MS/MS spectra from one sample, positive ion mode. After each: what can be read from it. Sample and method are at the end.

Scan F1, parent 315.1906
128.1074 24 C7H14NO+ (loss of C8H13NO4)
132.0807 18 C9H10N+ (loss of C6H17NO5)
132.1014 18 C6H14NO2+ (loss of C9H13NO3)
152.0557 100 C4H10NO5+ (loss of C11H17N)
153.0415 32 C7H7NO3+•
154.1216 19 C9H16NO+ (loss of C6H11NO4)
156.1006 28 C8H14NO2+ (loss of C7H13NO3)
200.1609 31
214.1796 19 C12H24NO2+ (loss of C3H3NO3)
273.1339 28
-> Best ion formula, uncertain: C15H27N2O5+. It comes off at 404 s.

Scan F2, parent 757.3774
199.1064 18 C9H15N2O3+
227.1020 53
229.1171 13 C10H17N2O4+
229.1538 16 C11H21N2O3+
244.1268 12 C8H16N6O3+•
245.1173 10 C15H17O3+
267.1331 42
326.1714 8
344.1802 100 C15H26N3O6+
345.1830 16
-> Best ion formula, uncertain: C37H53N6O11+. It comes off at 405 s.

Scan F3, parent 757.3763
199.1060 26
227.1027 54
229.1168 11 C10H17N2O4+
229.1528 13
244.1297 11
245.1174 9 C15H17O3+
267.1324 48 C13H19N2O4+
326.1685 8
344.1803 100 C15H26N3O6+
345.1826 20
-> Best ion formula, uncertain: C37H53N6O11+. It comes off at 406 s.

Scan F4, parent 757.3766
199.1068 20 C9H15N2O3+
227.1023 50
229.1174 12
229.1546 7 C11H21N2O3+
247.1267 7
267.1337 37
268.1371 7
344.1800 100 C15H26N3O6+
345.1833 18
414.2020 6 C22H28N3O5+
-> Best ion formula, uncertain: C37H53N6O11+. It comes off at 407 s.

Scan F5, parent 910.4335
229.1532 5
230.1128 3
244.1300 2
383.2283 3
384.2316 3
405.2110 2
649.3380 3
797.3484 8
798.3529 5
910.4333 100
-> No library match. No confident formula. It comes off at 408 s.

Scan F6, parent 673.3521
229.1518 6 C9H22N2NaO3+
244.1288 11
245.1138 19
462.2328 7
545.2953 24
546.2971 7
628.3277 13 C30H47N5NaO8+ (loss of CH3NO)
629.3351 6 C30H48N5NaO8+•
656.3270 7 C31H47N5NaO9+ (loss of NH3)
673.3522 100 precursor
-> C31H50N6NaO9+; most likely C31H50N6O9 as [M+Na]+. No structure assigned. A better scan would help confirm this. It comes off at 408 s.

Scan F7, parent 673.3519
266.1110 3
402.2354 5
448.2391 3
462.2309 7
545.2938 25
546.2966 7
628.3311 12 C30H47N5NaO8+ (loss of CH3NO)
629.3364 5
656.3242 6 C31H47N5NaO9+ (loss of NH3)
673.3517 100 precursor
-> C31H50N6NaO9+; most likely C31H50N6O9 as [M+Na]+. No structure assigned. It comes off at 412 s.

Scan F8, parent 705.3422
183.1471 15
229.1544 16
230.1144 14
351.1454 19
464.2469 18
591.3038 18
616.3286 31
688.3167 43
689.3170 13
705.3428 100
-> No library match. Candidate ion formulas, none certain: C36H50N4NaO9+, score 0.12. Neutral losses: NH3 to 688.3167. It comes off at 416 s.

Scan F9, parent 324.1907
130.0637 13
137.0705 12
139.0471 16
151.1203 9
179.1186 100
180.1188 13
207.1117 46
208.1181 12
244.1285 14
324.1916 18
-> Ion formula C16H26N3O4+; adduct and structure open. A better scan would help confirm this. It comes off at 416 s.

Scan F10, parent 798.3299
229.1547 5
372.1505 7
441.1740 5
459.1852 61
460.1877 16
528.2075 5
556.1962 5
574.2124 17
711.2986 6 C34H43N6O11+ (loss of CH6NNaO2)
798.3301 100 precursor
-> Best ion formula, uncertain: C35H49N7NaO13+. Another ion of the same compound would help confirm this. It comes off at 422 s.

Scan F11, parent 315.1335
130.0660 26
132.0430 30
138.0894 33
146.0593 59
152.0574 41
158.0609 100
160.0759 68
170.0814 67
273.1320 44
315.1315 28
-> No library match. No confident formula. By mass alone: 170.0814 C8H12NO3+. It comes off at 422 s.

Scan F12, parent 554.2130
136.0750 26 C8H10NO+
183.1485 4 C10H19N2O+
227.1020 11 C10H15N2O4+
229.1525 7 C11H21N2O3+
244.1315 5 C15H18NO2+
245.1124 100 C10H17N2O5+
246.1178 13
263.1389 5 C14H19N2O3+
282.1132 10 C17H16NO3+
342.1826 4 C24H24NO+
-> Best ion formula, uncertain: C28H32N3O9+. A better scan would help confirm this. It comes off at 423 s.

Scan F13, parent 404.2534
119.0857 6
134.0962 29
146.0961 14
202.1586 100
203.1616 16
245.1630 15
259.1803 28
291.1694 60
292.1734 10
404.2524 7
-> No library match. Candidate ion formulas, none certain: C22H34N3O4+, score 0.26. By mass alone: 146.0961 C10H12N+, 134.0962 C9H12N+, 119.0857 C9H11+. It comes off at 424 s.

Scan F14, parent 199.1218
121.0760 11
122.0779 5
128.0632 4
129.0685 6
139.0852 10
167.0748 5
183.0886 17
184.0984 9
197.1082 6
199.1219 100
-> Ion formula C13H15N2+; adduct and structure open. A better scan would help confirm this. It comes off at 427 s.

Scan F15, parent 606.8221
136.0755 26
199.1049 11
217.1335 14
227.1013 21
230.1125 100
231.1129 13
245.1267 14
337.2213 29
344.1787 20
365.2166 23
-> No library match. No confident formula. By mass alone: 136.0755 C8H10NO+. It comes off at 430 s.

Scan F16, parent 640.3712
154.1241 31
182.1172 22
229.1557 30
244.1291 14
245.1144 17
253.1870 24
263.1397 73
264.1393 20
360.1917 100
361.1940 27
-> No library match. No confident formula. It comes off at 433 s.

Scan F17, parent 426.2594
169.1353 15
184.1300 10
199.0864 15 C12H11N2O+
208.1145 8
213.0651 11 C12H9N2O2+
215.1381 100 C10H19N2O3+
216.1418 16
227.0805 11 C13H11N2O2+ (loss of C8H25NO4)
231.0744 7 C12H11N2O3+ (loss of C9H25NO3)
280.1435 12 C19H20O2+•
-> Best ion formula, uncertain: C21H36N3O6+. A better scan would help confirm this. It comes off at 433 s.

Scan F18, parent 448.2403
120.0816 24
193.0963 38 C10H13N2O2+
221.0939 10
227.0667 12
237.1201 22 C10H18N2NaO3+
252.1187 12
289.1846 9
349.1729 79
350.1715 22
448.2395 100 precursor
-> Best ion formula, uncertain: C21H35N3NaO6+. Another ion of the same compound would help confirm this. It comes off at 436 s.

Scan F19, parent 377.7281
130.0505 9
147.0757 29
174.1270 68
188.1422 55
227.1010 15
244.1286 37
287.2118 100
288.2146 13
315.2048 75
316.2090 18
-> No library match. No confident formula. By mass alone: 174.1270 C12H16N+, 147.0757 C5H11N2O3+. It comes off at 438 s.

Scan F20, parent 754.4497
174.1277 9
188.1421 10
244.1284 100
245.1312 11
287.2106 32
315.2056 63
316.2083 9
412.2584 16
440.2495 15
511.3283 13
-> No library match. No confident formula. By mass alone: 174.1277 C12H16N+. It comes off at 439 s.

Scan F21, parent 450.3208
147.1170 25 C11H15+
149.1324 28 C11H17+
161.1322 47 C12H17+
175.1479 31 C13H19+
177.1279 26 C12H17O+
201.1635 47 C15H21+
215.1784 45 C16H23+
321.2555 47 C24H33+ (loss of C2H11NO5)
339.2679 100 C24H35O+ (loss of C2H9NO4)
414.2984 87 C26H40NO3+ (loss of 2 H2O)
-> [M+H]+ of C26H43NO5; best candidate, uncertain: Glycoursodeoxycholic acid, CC(CCC(=O)NCC(=O)O)C1CCC2C3C(O)CC4CC(O)CCC4(C)C3CCC12C. It comes off at 445 s.
Structure candidates for C26H43NO5 [M+H]+, most likely first: Glycoursodeoxycholic acid, CC(CCC(=O)NCC(=O)O)C1CCC2C3C(O)CC4CC(O)CCC4(C)C3CCC12C, p=0.53 | glycodeoxycholic acid, CC(CCC(=O)NCC(=O)O)C1CCC2C3CCC4CC(O)CCC4(C)C3CC(O)C12C, p=0.03 | none of these, p=0.44

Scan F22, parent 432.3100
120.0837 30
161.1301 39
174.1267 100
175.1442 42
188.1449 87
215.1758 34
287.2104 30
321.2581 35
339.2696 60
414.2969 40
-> Ion formula C26H42NO4+; adduct and structure open. It comes off at 445 s.

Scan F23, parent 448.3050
159.1171 40 C12H15+
161.1314 30 C12H17+
173.1306 25
199.1495 46
215.1789 26 C16H23+
319.2387 35
337.2515 100 C24H33O+ (loss of C2H9NO4)
355.2620 58 C24H35O2+ (loss of C2H7NO3)
412.2856 34 C26H38NO3+ (loss of 2 H2O)
430.2923 31 C26H40NO4+ (loss of H2O)
-> C26H42NO5+; most likely C26H41NO5 as [M+H]+. No structure assigned. Class: Steroids and steroid derivatives. It comes off at 450 s.

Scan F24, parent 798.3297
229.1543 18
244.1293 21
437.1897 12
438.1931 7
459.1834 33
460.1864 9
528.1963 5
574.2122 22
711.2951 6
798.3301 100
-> C35H49N7NaO13+; most likely C35H49N7O13 as [M+Na]+. No structure assigned. Another ion of the same compound would help confirm this. It comes off at 455 s.

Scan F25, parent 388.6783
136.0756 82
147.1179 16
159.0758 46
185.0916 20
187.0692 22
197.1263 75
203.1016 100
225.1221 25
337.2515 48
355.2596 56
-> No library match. No confident formula. By mass alone: 159.0758 C6H11N2O3+, 136.0756 C8H10NO+. It comes off at 455 s.

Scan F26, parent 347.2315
120.0794 9
154.1580 37 C10H20N+ (loss of C10H11NO3)
155.1613 6
188.1420 3
200.1636 100 C11H22NO2+ (loss of C9H9NO)
201.1657 15
219.0964 4
223.1558 3
268.0696 4
335.1488 10
-> C20H31N2O3+; most likely C20H30N2O3 as [M+H]+. No structure assigned. A better scan would help confirm this. It comes off at 467 s.

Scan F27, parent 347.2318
120.0801 16
154.1599 45
155.1627 5
188.0721 5
188.1456 10
200.1629 100 C11H22NO2+ (loss of C9H9NO)
201.1667 7
234.1496 11 C14H20NO2+ (loss of C6H11NO)
268.0714 7
335.1476 10
-> C20H31N2O3+; most likely C20H30N2O3 as [M+H]+. No structure assigned. A better scan would help confirm this. It comes off at 468 s.

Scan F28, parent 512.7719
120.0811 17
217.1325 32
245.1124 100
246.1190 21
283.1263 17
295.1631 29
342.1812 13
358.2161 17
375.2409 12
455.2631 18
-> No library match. No confident formula. It comes off at 469 s.

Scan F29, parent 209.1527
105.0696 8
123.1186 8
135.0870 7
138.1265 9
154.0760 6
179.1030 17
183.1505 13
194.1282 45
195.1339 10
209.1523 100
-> Best ion formula, uncertain: C13H21O2+. It comes off at 480 s.

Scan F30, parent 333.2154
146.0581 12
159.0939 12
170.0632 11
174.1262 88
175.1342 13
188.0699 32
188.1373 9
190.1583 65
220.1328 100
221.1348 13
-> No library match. Candidate ion formulas, none certain: C19H29N2O3+, score 0.24. It comes off at 485 s.

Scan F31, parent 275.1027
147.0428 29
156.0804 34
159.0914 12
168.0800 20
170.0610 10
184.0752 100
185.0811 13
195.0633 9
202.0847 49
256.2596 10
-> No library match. Candidate ion formulas, none certain: C14H15N2O4+, score 0.43. By mass alone: 159.0914 C10H11N2+, 156.0804 C11H10N+. It comes off at 487 s.

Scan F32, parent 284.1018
140.0497 7 C10H6N+ (loss of C5H8N2O3)
167.0591 40 C11H7N2+ (loss of C4H7NO3)
168.0657 4
185.0705 100 C11H9N2O+ (loss of C4H5NO2)
186.0724 9
213.0641 24 C12H9N2O2+ (loss of C3H5NO)
214.0664 3
238.0981 24 C14H12N3O+ (loss of CH2O2)
239.1000 9
284.1004 4 precursor
-> [M+H]+ of C15H13N3O3; best candidate, uncertain: 2-(9H-pyrido[3,4-b]indole-3-carbonylamino)propanoic acid, CC(NC(=O)c1cc2c(cn1)[nH]c1ccccc12)C(=O)O. It comes off at 489 s.
Structure candidates for C15H13N3O3 [M+H]+, most likely first: 2-(9H-pyrido[3,4-b]indole-3-carbonylamino)propanoic acid, CC(NC(=O)c1cc2c(cn1)[nH]c1ccccc12)C(=O)O, p=0.51 | CC(NC(=O)c1nccc2c1[nH]c1ccccc12)C(=O)O (in silico), p=0.08 | none of these, p=0.41

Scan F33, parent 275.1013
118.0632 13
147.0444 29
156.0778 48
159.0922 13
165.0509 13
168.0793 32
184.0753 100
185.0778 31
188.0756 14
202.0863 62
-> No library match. Candidate ion formulas, none certain: C14H15N2O4+, score 0.92. Top candidate: [M+H]+ of C14H14N2O4. Under C14H15N2O4+: peaks explained: 202.0863 C12H12NO2+, 184.0753 C12H10NO+, 168.0793 C12H10N+, 147.0444 C9H7O2+. It comes off at 490 s.

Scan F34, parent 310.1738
151.0863 35 C8H11N2O+ (loss of C7H13NO3)
169.0945 7
179.0807 87 C9H11N2O2+ (loss of C6H13NO2)
180.0816 13
184.1052 8
192.0745 8
197.0951 9 C14H13O+ (loss of CH11N3O3)
264.1685 100 C14H22N3O2+ (loss of CH2O2)
265.1765 12 C14H23N3O2+•
310.1756 28 precursor
-> C15H24N3O4+; most likely C15H23N3O4 as [M+H]+. No structure assigned. A better scan would help confirm this. It comes off at 491 s.

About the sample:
Instrument: maXis
Preparation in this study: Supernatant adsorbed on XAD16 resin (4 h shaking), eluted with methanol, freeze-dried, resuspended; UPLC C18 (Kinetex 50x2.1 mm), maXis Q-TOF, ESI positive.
Run type: medium control
Method: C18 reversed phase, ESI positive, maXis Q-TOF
Medium: BHI liquid medium
Dataset: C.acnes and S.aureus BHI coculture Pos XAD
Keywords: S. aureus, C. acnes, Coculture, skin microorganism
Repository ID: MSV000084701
